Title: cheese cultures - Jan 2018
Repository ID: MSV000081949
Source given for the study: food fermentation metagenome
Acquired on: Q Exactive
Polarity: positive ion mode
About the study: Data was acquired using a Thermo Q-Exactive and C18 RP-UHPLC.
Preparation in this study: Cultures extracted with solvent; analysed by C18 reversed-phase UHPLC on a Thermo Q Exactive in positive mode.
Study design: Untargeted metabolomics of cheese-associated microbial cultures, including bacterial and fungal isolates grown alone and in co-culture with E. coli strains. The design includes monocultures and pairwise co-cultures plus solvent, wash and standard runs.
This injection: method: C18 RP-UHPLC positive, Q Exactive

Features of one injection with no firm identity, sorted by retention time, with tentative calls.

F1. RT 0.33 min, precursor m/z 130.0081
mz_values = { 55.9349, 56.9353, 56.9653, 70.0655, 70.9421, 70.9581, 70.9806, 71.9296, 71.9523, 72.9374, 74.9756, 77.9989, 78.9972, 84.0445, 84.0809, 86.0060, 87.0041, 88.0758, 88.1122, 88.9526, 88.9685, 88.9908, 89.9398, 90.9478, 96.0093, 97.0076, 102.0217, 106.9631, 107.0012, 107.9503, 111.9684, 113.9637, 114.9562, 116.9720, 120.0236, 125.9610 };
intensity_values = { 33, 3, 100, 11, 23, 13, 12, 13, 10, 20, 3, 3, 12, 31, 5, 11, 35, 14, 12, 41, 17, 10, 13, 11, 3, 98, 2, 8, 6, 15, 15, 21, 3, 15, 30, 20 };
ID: Likely inorganic or metal-containing ion.

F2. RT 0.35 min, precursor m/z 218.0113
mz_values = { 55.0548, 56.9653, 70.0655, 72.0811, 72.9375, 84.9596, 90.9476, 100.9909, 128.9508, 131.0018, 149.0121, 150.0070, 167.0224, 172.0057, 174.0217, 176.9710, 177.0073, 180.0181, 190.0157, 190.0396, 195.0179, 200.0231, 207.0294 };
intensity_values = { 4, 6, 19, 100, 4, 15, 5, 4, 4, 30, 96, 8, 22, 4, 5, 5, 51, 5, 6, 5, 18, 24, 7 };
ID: No annotation.

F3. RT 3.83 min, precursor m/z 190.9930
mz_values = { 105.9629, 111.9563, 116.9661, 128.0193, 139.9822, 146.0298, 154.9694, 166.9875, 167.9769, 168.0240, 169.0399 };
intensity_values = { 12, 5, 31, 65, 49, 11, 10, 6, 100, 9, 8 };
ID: Likely inorganic or metal-containing ion.

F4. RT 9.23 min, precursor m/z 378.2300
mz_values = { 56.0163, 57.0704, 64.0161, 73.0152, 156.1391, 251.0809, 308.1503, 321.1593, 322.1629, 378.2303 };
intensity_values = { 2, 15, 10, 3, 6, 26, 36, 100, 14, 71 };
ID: No annotation.

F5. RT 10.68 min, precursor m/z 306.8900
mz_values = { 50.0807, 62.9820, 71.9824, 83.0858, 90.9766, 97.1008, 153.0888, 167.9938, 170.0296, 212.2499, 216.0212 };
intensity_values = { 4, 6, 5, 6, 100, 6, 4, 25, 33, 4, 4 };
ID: No annotation.
